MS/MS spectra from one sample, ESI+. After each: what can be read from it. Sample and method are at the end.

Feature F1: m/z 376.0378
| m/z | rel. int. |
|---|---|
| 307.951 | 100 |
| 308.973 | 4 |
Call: Tentative composition C15H17Cl3N3O2+. This scan alone may not settle the call. Much of the strong signal is not assigned to this ion. Eluted at 21.2 min. Collision energy 35.

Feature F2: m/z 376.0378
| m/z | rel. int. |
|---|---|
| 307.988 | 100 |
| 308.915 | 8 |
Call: Reads as inorganic or metal-containing ion. This scan alone may not settle the call. Confidence 0.78. Eluted at 20.7 min. Collision energy 35.

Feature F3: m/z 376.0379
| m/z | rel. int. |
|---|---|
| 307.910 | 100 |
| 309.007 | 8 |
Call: Tentative composition C15H17Cl3N3O2+. This scan alone may not settle the call. Much of the strong signal is not assigned to this ion. Eluted at 21.0 min. Collision energy 35.

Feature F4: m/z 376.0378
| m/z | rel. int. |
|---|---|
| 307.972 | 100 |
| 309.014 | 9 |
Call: Tentative composition C15H17Cl3N3O2+. This scan alone may not settle the call. Much of the strong signal is not assigned to this ion. Eluted at 20.9 min. Collision energy 35.

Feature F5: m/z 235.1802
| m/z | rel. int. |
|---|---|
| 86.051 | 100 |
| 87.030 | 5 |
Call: Tentative composition C14H23N2O+. Much of the strong signal is not assigned to this ion. Eluted at 20.8 min. Collision energy 35.

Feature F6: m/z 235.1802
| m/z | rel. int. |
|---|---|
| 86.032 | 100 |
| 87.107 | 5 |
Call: Tentative composition C14H23N2O+. Much of the strong signal is not assigned to this ion. Eluted at 20.8 min. Collision energy 35.

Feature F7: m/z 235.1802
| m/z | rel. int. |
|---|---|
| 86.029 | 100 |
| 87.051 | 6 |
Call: Tentative composition C14H23N2O+. Much of the strong signal is not assigned to this ion. Eluted at 20.9 min. Collision energy 35.

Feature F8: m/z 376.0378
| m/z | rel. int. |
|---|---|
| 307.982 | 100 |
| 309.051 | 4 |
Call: Tentative composition C15H17Cl3N3O2+. This scan alone may not settle the call. Eluted at 21.1 min. Collision energy 35.

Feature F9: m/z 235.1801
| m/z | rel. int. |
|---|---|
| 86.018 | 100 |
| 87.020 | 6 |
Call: Tentative composition C14H23N2O+. Much of the strong signal is not assigned to this ion. Eluted at 20.7 min. Collision energy 35.

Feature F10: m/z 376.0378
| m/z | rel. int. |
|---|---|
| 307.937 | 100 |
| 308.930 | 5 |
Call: Tentative composition C15H17Cl3N3O2+. This scan alone may not settle the call. Much of the strong signal is not assigned to this ion. Eluted at 21.1 min. Collision energy 35.

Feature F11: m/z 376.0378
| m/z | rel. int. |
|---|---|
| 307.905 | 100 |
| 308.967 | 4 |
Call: Tentative composition C15H17Cl3N3O2+. This scan alone may not settle the call. Much of the strong signal is not assigned to this ion. Eluted at 21.3 min. Collision energy 35.

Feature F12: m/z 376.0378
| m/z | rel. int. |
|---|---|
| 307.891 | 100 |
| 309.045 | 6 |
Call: Tentative composition C15H17Cl3N3O2+. This scan alone may not settle the call. Much of the strong signal is not assigned to this ion. Eluted at 21.1 min. Collision energy 35.

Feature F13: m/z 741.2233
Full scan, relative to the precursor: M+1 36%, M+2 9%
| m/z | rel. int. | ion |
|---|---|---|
| 287.084 | 100 |  |
| 329.027 | 5 | C16H9O8+ |
| 397.127 | 6 | C22H21O7+ |
| 433.015 | 25 |  |
| 449.168 | 11 | C19H29O12+ |
| 475.055 | 3 |  |
| 559.086 | 3 |  |
| 577.148 | 3 |  |
| 578.607 | 2 |  |
| 579.334 | 3 |  |
| 594.917 | 26 |  |
| 637.003 | 2 |  |
| 722.889 | 5 |  |
Call: Tentative composition C33H41O19+. This scan alone may not settle the call. Confidence 0.71. Eluted at 20.7 min. Collision energy 35.

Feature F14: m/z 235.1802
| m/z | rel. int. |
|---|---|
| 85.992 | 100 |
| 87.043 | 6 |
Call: Tentative composition C14H23N2O+. Much of the strong signal is not assigned to this ion. Eluted at 21.0 min. Collision energy 35.

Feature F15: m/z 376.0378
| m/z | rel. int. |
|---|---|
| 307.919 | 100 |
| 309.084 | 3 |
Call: Tentative composition C15H17Cl3N3O2+. This scan alone may not settle the call. Much of the strong signal is not assigned to this ion. Eluted at 21.0 min. Collision energy 35.

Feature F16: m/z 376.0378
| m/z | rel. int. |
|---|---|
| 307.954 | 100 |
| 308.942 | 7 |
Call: Tentative composition C15H17Cl3N3O2+. This scan alone may not settle the call. Much of the strong signal is not assigned to this ion. Eluted at 21.3 min. Collision energy 35.

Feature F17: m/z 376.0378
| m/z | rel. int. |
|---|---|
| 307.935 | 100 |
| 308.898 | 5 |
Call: Tentative composition C15H17Cl3N3O2+. This scan alone may not settle the call. Much of the strong signal is not assigned to this ion. Eluted at 21.3 min. Collision energy 35.

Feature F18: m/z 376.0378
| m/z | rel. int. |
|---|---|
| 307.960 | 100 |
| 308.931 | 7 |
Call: Tentative composition C15H17Cl3N3O2+. This scan alone may not settle the call. Much of the strong signal is not assigned to this ion. Eluted at 21.0 min. Collision energy 35.

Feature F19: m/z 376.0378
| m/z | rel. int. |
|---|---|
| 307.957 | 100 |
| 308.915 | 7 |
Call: Tentative composition C15H17Cl3N3O2+. This scan alone may not settle the call. Much of the strong signal is not assigned to this ion. Eluted at 20.9 min. Collision energy 35.

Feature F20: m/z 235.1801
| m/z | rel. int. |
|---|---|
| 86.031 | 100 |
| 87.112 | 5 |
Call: Tentative composition C14H23N2O+. Much of the strong signal is not assigned to this ion. Eluted at 21.2 min. Collision energy 35.

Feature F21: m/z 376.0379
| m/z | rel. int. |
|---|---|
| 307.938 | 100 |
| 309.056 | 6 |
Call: Tentative composition C15H17Cl3N3O2+. This scan alone may not settle the call. Much of the strong signal is not assigned to this ion. Eluted at 20.9 min. Collision energy 35.

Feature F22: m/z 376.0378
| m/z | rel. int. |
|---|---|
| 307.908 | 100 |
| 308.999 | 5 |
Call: Reads as inorganic or metal-containing ion. This scan alone may not settle the call. Confidence 0.78. Eluted at 20.7 min. Collision energy 35.

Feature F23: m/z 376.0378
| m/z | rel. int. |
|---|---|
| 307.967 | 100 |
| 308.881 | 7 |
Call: [M+H]+ of C15H16Cl3N3O2; a weak lead is Prochloraz, CCCN(CCOc1c(Cl)cc(Cl)cc1Cl)C(=O)n1ccnc1 or something close to it. Confidence 0.61. Eluted at 21.2 min. Collision energy 35.
Structure candidates for C15H16Cl3N3O2 [M+H]+, most likely first: 0.45 Prochloraz, CCCN(CCOc1c(Cl)cc(Cl)cc1Cl)C(=O)n1ccnc1 | 0.55 something else

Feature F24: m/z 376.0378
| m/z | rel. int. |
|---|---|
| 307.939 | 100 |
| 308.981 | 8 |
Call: Tentative composition C15H17Cl3N3O2+. This scan alone may not settle the call. Much of the strong signal is not assigned to this ion. Eluted at 21.0 min. Collision energy 35.

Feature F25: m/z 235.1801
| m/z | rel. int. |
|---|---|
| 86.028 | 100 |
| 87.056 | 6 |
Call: Tentative composition C14H23N2O+. Much of the strong signal is not assigned to this ion. Eluted at 21.3 min. Collision energy 35.

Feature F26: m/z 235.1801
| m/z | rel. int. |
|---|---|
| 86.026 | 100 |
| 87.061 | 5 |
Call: Tentative composition C14H23N2O+. Much of the strong signal is not assigned to this ion. Eluted at 21.2 min. Collision energy 35.

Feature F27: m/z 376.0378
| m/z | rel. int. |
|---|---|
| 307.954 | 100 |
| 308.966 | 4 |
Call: Tentative composition C15H17Cl3N3O2+. Much of the strong signal is not assigned to this ion. Eluted at 21.2 min. Collision energy 35.

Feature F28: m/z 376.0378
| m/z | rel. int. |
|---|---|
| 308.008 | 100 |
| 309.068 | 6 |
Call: Tentative composition C15H17Cl3N3O2+. This scan alone may not settle the call. Much of the strong signal is not assigned to this ion. Eluted at 20.8 min. Collision energy 35.

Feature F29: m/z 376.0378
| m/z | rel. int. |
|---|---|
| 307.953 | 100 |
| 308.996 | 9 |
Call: Tentative composition C15H17Cl3N3O2+. This scan alone may not settle the call. Much of the strong signal is not assigned to this ion. Eluted at 21.1 min. Collision energy 35.

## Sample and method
Source given for the study: Cucurbita maxima
Mass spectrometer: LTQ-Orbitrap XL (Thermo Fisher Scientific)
This injection: tissue: fruit; isolate: KDRI2022_SE67_CM0001; organism: Cucurbita maxima; treatment: boiled
Data set: LC-MS analysis of boiled squash
Accession: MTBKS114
